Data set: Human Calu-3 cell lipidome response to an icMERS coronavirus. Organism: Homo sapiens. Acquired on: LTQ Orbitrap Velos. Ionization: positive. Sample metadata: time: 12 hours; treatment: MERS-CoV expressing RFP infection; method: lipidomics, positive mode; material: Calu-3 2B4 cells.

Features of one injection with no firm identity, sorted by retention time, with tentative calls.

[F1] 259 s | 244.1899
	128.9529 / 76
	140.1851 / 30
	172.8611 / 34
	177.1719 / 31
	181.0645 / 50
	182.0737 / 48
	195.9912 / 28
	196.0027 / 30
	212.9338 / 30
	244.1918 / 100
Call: Best ion formula, uncertain: C13H26NO3+. This scan alone may not settle the call.

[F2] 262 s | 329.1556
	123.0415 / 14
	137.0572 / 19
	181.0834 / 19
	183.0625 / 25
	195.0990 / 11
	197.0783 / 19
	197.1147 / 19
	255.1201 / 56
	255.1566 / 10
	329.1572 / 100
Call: Losses from the precursor: C2H2O3 to 255.1566, C5H8O4 to 197.1147. Tentative formulas, best first: C14H26NaO7+, score 0.20.

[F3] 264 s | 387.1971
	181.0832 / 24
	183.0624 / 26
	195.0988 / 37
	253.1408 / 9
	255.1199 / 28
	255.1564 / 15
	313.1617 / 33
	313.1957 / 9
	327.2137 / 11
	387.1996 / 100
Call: Likely formula C17H32O8 ([M+Na]+, ion C17H32NaO8+).
Peak assignments: 181.0832 C8H14NaO3+; 183.0624 C7H12NaO4+; 195.0988 C9H16NaO3+; 253.1408 C12H22NaO4+; 255.1199 C11H20NaO5+; 255.1564 C12H24NaO4+; 313.1617 C14H26NaO6+ (C3H6O2 lost); 387.1996 C17H32NaO8+ (precursor)

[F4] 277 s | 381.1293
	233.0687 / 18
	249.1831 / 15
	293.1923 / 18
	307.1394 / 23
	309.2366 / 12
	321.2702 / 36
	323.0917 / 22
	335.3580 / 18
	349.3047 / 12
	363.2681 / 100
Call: Best ion formula, uncertain: C20H22NaO6+. This scan alone may not settle the call.

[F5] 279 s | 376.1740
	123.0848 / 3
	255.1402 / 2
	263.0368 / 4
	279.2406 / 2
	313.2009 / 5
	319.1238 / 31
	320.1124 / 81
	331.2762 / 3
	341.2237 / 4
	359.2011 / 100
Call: Best ion formula, uncertain: C20H26NO6+. This scan alone may not settle the call. Much of the strong signal is not assigned to this ion.

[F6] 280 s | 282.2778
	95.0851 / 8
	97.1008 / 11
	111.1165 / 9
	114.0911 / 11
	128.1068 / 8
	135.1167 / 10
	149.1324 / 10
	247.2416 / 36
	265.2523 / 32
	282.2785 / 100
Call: A weak lead: FA 18:1 amide, C18H35NO, [M+H]+.
Peak assignments: 95.0851 C7H11+; 97.1008 C7H13+; 111.1165 C8H15+; 114.0911 C6H12NO+; 128.1068 C7H14NO+; 135.1167 C10H15+; 149.1324 C11H17+; 247.2416 C18H31+ (H2O + NH3 lost); 265.2523 C18H33O+ (NH3 lost); 282.2785 C18H36NO+ (precursor)

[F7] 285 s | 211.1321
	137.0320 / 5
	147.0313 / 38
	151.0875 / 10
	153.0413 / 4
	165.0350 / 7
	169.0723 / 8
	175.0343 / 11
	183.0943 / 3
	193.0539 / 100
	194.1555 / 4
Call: Composition C12H19O3+; not identified further. This scan alone may not settle the call. Much of the strong signal is not assigned to this ion.

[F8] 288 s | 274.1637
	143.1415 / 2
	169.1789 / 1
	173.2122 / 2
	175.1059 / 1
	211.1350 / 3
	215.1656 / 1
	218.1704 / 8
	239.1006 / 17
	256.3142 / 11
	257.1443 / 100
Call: Composition C13H24NO5+; not identified further. This scan alone may not settle the call. Much of the strong signal is not assigned to this ion.

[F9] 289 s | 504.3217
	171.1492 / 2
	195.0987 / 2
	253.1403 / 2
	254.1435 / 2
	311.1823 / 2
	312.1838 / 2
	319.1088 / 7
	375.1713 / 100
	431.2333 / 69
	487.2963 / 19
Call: Best ion formula, uncertain: C29H47NO4P+.
Structure candidates for C29H43O4P [M+NH4]+, most likely first: 0.47 CC(C)(C)c1cc2c(c(C(C)(C)C)c1)OP(=O)(O)Oc1c(cc(C(C)(C)C)cc1C(C)(C)C)C2; 0.53 something else
Peak assignments: 319.1088 C17H20O4P+; 375.1713 C21H28O4P+; 431.2333 C25H36O4P+ (C4H11N lost); 487.2963 C29H44O4P+ (NH3 lost)

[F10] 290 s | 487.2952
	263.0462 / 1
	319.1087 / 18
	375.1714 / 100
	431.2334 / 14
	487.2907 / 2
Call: Tentatively CC(C)(C)c1cc2c(c(C(C)(C)C)c1)OP(=O)(O)Oc1c(cc(C(C)(C)C)cc1C(C)(C)C)C2 (C29H43O4P, [M+H]+). Class: Organic phosphoric acids and derivatives.
Structure candidates for C29H43O4P [M+H]+, most likely first: 0.54 CC(C)(C)c1cc2c(c(C(C)(C)C)c1)OP(=O)(O)Oc1c(cc(C(C)(C)C)cc1C(C)(C)C)C2; 0.04 CC(C)(C)c1ccc2c(C(C)(C)C)c1Cc1c(C(C)(C)C)ccc(c1C(C)(C)C)OP(=O)(O)O2; 0.04 COP1(=O)Oc2c(cc(C(C)(C)C)cc2C(C)(C)C)-c2cc(C(C)(C)C)cc(C(C)(C)C)c2O1; 0.04 CC(C)(C)c1cc2c(c(C(C)(C)C)c1)Cc1c(cc(C(C)(C)C)cc1C(C)(C)C)OP(=O)(O)O2; 0.34 something else
Peak assignments: 319.1087 C17H20O4P+; 375.1714 C21H28O4P+; 431.2334 C25H36O4P+ (C4H8 lost); 487.2907 C29H44O4P+ (precursor)

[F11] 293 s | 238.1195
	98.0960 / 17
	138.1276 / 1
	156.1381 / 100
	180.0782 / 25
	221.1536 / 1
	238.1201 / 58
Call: Fragments with one fitting formula: 156.1381 C9H18NO+, 98.0960 C6H12N+.

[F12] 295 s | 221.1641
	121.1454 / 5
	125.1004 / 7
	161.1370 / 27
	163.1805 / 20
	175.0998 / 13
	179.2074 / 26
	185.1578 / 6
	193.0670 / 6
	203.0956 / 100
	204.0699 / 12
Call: Best ion formula, uncertain: C13H21N2O+. This scan alone may not settle the call. Much of the strong signal is not assigned to this ion.

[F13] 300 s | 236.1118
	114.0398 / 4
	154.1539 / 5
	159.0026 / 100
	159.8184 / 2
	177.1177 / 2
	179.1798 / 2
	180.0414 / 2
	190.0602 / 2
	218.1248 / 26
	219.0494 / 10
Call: Best ion formula, uncertain: C9H18NO6+. This scan alone may not settle the call. Much of the strong signal is not assigned to this ion.

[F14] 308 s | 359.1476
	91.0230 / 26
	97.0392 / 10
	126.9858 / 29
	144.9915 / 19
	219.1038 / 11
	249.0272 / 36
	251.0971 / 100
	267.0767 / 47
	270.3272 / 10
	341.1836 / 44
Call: Composition C20H23O6+; not identified further. This scan alone may not settle the call. Much of the strong signal is not assigned to this ion.

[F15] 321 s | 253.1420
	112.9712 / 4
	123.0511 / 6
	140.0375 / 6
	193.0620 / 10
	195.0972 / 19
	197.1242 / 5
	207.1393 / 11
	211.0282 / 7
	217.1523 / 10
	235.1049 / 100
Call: Composition C14H21O4+; not identified further. This scan alone may not settle the call. Much of the strong signal is not assigned to this ion.

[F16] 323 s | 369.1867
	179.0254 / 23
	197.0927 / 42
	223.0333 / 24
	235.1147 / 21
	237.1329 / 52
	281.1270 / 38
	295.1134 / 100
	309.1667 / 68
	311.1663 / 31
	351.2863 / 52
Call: Best ion formula, uncertain: C17H30NaO7+. This scan alone may not settle the call.

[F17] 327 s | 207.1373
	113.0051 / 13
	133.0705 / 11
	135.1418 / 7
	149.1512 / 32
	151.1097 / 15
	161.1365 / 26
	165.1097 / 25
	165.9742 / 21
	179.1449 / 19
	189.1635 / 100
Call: Composition C13H19O2+; not identified further. This scan alone may not settle the call. Much of the strong signal is not assigned to this ion.

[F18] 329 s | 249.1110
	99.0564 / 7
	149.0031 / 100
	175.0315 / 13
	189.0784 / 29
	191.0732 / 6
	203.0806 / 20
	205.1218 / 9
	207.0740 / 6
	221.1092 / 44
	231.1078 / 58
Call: Composition C14H17O4+; not identified further. This scan alone may not settle the call. Much of the strong signal is not assigned to this ion.

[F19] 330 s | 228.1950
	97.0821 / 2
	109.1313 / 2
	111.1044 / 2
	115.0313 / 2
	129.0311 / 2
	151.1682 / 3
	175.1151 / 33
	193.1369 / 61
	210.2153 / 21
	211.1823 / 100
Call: Best ion formula, uncertain: C13H26NO2+. This scan alone may not settle the call. Much of the strong signal is not assigned to this ion.

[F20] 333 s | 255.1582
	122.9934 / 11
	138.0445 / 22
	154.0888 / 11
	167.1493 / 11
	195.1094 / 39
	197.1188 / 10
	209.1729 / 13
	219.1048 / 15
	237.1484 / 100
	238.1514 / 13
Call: Best ion formula, uncertain: C14H23O4+. This scan alone may not settle the call. Much of the strong signal is not assigned to this ion.

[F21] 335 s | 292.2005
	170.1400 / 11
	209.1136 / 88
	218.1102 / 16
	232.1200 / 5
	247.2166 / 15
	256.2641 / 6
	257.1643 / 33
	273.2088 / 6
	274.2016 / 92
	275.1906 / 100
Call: Best ion formula, uncertain: C16H26N3O2+. This scan alone may not settle the call. Much of the strong signal is not assigned to this ion.

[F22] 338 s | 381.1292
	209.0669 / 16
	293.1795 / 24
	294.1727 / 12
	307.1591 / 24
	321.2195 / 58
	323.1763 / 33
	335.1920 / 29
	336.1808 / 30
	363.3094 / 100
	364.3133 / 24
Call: Best ion formula, uncertain: C20H22NaO6+.

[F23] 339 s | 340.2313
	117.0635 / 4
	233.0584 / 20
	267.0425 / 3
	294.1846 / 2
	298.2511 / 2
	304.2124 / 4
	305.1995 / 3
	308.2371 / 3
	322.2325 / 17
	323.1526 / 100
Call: Composition C15H34NO7+; not identified further. This scan alone may not settle the call. Much of the strong signal is not assigned to this ion.

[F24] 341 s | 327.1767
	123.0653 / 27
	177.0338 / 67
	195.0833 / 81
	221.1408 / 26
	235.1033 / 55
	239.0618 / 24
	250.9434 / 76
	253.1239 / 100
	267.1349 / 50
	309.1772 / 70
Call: Fragments with one fitting formula: 123.0653 C4H11O4+.

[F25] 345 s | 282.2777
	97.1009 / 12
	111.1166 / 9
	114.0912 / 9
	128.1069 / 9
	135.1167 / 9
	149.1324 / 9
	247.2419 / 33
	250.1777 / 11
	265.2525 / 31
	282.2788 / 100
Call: A weak lead: FA 18:1 amide, C18H35NO, [M+H]+.
Peak assignments: 97.1009 C7H13+; 111.1166 C8H15+; 114.0912 C6H12NO+; 128.1069 C7H14NO+; 135.1167 C10H15+; 149.1324 C11H17+; 247.2419 C18H31+ (H2O + NH3 lost); 265.2525 C18H33O+ (NH3 lost); 282.2788 C18H36NO+ (precursor)

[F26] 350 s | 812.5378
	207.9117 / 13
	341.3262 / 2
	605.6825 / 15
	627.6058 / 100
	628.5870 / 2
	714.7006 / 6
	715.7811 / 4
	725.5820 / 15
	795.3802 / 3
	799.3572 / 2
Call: Best ion formula, uncertain: C44H79NO10P+. Another ion of the same compound would help confirm this.
Peak assignments: 627.6058 C43H79O2+

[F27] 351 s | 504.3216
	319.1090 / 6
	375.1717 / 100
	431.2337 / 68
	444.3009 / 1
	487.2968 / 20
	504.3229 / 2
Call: Best ion formula, uncertain: C29H47NO4P+.
Structure candidates for C29H43O4P [M+NH4]+, most likely first: 0.47 CC(C)(C)c1cc2c(c(C(C)(C)C)c1)OP(=O)(O)Oc1c(cc(C(C)(C)C)cc1C(C)(C)C)C2; 0.53 something else
Peak assignments: 319.1090 C17H20O4P+; 375.1717 C21H28O4P+; 431.2337 C25H36O4P+ (C4H11N lost); 487.2968 C29H44O4P+ (NH3 lost); 504.3229 C29H47NO4P+ (precursor)

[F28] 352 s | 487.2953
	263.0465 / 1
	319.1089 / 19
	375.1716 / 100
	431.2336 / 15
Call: Tentatively CC(C)(C)c1cc2c(c(C(C)(C)C)c1)OP(=O)(O)Oc1c(cc(C(C)(C)C)cc1C(C)(C)C)C2 (C29H43O4P, [M+H]+). Class: Organic phosphoric acids and derivatives.
Structure candidates for C29H43O4P [M+H]+, most likely first: 0.54 CC(C)(C)c1cc2c(c(C(C)(C)C)c1)OP(=O)(O)Oc1c(cc(C(C)(C)C)cc1C(C)(C)C)C2; 0.04 CC(C)(C)c1ccc2c(C(C)(C)C)c1Cc1c(C(C)(C)C)ccc(c1C(C)(C)C)OP(=O)(O)O2; 0.04 COP1(=O)Oc2c(cc(C(C)(C)C)cc2C(C)(C)C)-c2cc(C(C)(C)C)cc(C(C)(C)C)c2O1; 0.04 CC(C)(C)c1cc2c(c(C(C)(C)C)c1)Cc1c(cc(C(C)(C)C)cc1C(C)(C)C)OP(=O)(O)O2; 0.34 something else
Peak assignments: 319.1089 C17H20O4P+; 375.1716 C21H28O4P+; 431.2336 C25H36O4P+ (C4H8 lost)

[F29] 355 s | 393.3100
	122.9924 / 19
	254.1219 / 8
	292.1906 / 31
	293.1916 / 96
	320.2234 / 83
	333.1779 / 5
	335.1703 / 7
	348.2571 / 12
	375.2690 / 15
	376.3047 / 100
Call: Best ion formula, uncertain: C23H41N2O3+. This scan alone may not settle the call.

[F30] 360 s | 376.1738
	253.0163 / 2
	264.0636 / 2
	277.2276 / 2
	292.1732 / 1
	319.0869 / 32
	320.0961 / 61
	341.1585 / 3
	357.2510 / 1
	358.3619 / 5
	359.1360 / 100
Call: Composition C20H26NO6+; not identified further. This scan alone may not settle the call.

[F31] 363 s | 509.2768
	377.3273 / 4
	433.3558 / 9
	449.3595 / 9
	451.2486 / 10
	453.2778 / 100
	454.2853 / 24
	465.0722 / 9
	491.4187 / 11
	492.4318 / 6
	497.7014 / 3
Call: Best ion formula, uncertain: C29H43NaO4P+. Another ion of the same compound would help confirm this.

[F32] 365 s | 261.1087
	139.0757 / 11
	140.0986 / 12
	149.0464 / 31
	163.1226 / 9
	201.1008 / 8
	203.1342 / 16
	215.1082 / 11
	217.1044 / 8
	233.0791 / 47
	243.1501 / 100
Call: Composition C13H18NaO4+; not identified further. Another ion of the same compound would help confirm this. Much of the strong signal is not assigned to this ion.

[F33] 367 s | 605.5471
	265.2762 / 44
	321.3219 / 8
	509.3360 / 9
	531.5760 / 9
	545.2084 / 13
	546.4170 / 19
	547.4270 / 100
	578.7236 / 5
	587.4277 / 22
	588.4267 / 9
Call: Composition C39H73O4+; not identified further. This scan alone may not settle the call. Much of the strong signal is not assigned to this ion.

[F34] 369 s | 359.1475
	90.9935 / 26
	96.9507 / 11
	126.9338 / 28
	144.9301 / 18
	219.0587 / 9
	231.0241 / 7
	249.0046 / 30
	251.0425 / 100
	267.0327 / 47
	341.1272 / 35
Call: Best ion formula, uncertain: C20H23O6+. This scan alone may not settle the call. Much of the strong signal is not assigned to this ion.
